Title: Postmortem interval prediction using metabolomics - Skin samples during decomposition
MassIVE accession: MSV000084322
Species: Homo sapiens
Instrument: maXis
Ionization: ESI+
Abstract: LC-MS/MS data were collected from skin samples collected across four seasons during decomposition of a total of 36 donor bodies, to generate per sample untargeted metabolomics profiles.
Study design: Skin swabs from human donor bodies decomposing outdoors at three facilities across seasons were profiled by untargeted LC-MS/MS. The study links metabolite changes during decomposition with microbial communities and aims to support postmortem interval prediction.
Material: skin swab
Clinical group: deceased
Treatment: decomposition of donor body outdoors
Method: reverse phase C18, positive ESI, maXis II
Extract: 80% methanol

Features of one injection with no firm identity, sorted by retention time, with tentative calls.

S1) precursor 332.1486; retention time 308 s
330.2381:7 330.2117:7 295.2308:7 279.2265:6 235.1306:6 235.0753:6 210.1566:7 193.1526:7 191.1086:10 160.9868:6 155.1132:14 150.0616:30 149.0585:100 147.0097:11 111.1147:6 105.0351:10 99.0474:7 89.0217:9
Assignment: Best ion formula, uncertain: C18H22NO5+.
Peaks: 89.0217: C3H5O3+ | 105.0351: C7H5O+ | 149.0585: C9H9O2+ | 191.1086: C12H15O2+ | 235.0753: C16H11O2+ (C2H11NO3 lost) | 235.1306: C14H19O3+ (C4H3NO2 lost)

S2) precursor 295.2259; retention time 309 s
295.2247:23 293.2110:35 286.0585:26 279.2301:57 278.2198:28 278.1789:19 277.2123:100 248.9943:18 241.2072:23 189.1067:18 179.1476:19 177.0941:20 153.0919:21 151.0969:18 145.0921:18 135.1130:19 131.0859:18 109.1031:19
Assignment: Best ion formula, uncertain: C18H31O3+. Much of the strong signal is not assigned to this ion.

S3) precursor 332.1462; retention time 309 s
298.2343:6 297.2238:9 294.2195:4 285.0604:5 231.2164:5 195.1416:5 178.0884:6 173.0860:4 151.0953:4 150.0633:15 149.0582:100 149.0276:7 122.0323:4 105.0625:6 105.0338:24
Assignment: Composition C18H22NO5+; not identified further. This scan alone may not settle the call.
Structure candidates for C18H18O5 [M+NH4]+, most likely first: 0.30 Diethylene glycol dibenzoate, O=C(OCCOCCOC(=O)c1ccccc1)c1ccccc1 | 0.70 other
Peaks: 105.0338: C7H5O+ | 149.0582: C9H9O2+ | 151.0953: C6H15O4+

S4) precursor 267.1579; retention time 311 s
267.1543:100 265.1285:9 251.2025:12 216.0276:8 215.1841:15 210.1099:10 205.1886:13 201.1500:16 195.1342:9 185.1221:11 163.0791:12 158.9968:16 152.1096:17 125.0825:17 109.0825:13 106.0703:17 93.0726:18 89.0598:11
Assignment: Fragments with one fitting formula: 89.0598 C4H9O2+.

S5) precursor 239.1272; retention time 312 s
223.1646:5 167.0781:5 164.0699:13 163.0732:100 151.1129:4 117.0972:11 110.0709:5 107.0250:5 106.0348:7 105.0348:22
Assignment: Composition C13H19O4+; not identified further. This scan alone may not settle the call. Much of the strong signal is not assigned to this ion.

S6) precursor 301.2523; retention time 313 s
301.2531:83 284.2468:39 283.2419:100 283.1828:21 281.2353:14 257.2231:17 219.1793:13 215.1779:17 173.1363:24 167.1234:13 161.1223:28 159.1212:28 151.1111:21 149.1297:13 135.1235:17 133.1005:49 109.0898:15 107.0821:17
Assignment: Composition C21H33O+; not identified further. Much of the strong signal is not assigned to this ion.

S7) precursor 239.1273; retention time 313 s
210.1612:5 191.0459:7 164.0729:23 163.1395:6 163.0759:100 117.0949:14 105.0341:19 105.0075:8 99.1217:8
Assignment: C13H19O4+; most likely C13H18O4 as [M+H]+. No structure assigned. This scan alone may not settle the call.
Structure candidates for C13H18O4 [M+H]+, most likely first: 0.29 1-(2-hydroxypropoxy)propan-2-yl benzoate, CC(O)COCC(C)OC(=O)c1ccccc1 | 0.06 1-(1-hydroxypropan-2-yloxy)propan-2-yl benzoate, CC(CO)OCC(C)OC(=O)c1ccccc1 | 0.65 other
Peaks: 105.0341: C7H5O+ | 163.0759: C10H11O2+ (C3H8O2 lost)

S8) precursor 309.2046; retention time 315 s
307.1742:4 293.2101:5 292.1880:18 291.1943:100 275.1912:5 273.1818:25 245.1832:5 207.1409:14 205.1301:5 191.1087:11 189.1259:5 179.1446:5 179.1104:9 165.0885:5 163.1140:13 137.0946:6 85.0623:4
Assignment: C18H29O4+; most likely C18H28O4 as [M+H]+. No structure assigned. This scan alone may not settle the call.
Peaks: 137.0946: C9H13O+ | 179.1446: C12H19O+ | 189.1259: C13H17O+ | 191.1087: C12H15O2+ | 291.1943: C18H27O3+ (H2O lost)

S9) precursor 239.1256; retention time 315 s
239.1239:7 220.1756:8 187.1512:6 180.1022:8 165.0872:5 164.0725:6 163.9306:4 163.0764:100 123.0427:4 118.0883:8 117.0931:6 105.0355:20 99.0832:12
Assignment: C13H19O4+; most likely C13H18O4 as [M+H]+. No structure assigned. Likely class: Benzene and substituted derivatives. This scan alone may not settle the call.
Structure candidates for C13H18O4 [M+H]+, most likely first: 0.30 1-(2-hydroxypropoxy)propan-2-yl benzoate, CC(O)COCC(C)OC(=O)c1ccccc1 | 0.11 3-(3-hydroxypropoxy)propyl benzoate, O=C(OCCCOCCCO)c1ccccc1 | 0.05 2-(2-hydroxypropoxy)propyl benzoate, CC(O)COC(C)COC(=O)c1ccccc1 | 0.05 1-(1-hydroxypropan-2-yloxy)propan-2-yl benzoate, CC(CO)OCC(C)OC(=O)c1ccccc1 | 0.03 2-(1-hydroxypropan-2-yloxy)propyl benzoate, CC(CO)OC(C)COC(=O)c1ccccc1 | 0.46 other
Peaks: 123.0427: C7H7O2+ | 163.0764: C10H11O2+ (C3H8O2 lost)

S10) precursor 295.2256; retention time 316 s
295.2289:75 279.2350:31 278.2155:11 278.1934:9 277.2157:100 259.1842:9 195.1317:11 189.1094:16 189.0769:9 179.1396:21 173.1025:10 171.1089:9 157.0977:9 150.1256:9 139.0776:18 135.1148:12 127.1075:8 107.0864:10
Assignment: Best ion formula, uncertain: C18H31O3+.

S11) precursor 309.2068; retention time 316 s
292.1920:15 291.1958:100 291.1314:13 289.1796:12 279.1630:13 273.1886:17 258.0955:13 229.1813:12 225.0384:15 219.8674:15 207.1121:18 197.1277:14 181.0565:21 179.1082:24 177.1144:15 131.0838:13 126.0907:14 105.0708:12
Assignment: Best ion formula, uncertain: C18H29O4+.

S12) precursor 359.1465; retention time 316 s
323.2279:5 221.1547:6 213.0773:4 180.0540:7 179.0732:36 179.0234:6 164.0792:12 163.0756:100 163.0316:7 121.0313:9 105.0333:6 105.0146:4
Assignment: C20H23O6+; most likely C20H22O6 as [M+H]+. No structure assigned. This scan alone may not settle the call.
Peaks: 105.0333: C7H5O+ | 163.0756: C10H11O2+ | 213.0773: C10H13O5+

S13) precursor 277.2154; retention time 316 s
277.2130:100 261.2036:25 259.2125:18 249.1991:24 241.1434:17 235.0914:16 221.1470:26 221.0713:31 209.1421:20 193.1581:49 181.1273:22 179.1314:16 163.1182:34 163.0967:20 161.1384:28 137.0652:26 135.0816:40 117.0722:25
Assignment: Best ion formula, uncertain: C18H29O2+. This scan alone may not settle the call. Much of the strong signal is not assigned to this ion.

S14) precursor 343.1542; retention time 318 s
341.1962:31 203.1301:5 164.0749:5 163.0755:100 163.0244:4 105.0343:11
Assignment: [M+H]+ of C20H22O5, probably Di(propylene glycol) dibenzoate, CC(COCC(C)OC(=O)c1ccccc1)OC(=O)c1ccccc1.
Structure candidates for C20H22O5 [M+H]+, most likely first: 0.79 Di(propylene glycol) dibenzoate, CC(COCC(C)OC(=O)c1ccccc1)OC(=O)c1ccccc1 | 0.11 2-(2-benzoyloxypropoxy)propyl benzoate, CC(COC(=O)c1ccccc1)OCC(C)OC(=O)c1ccccc1 | 0.10 other
Peaks: 105.0343: C7H5O+ benzoyl | 163.0755: C10H11O2+ (*CC(C)OC(=O)c1ccccc1)

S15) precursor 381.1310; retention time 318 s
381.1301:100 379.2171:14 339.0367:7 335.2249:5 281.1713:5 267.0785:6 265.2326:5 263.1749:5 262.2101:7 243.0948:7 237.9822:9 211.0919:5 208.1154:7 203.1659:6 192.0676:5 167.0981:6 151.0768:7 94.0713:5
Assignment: Composition C20H22NaO6+; not identified further. This ion alone may not settle the call.
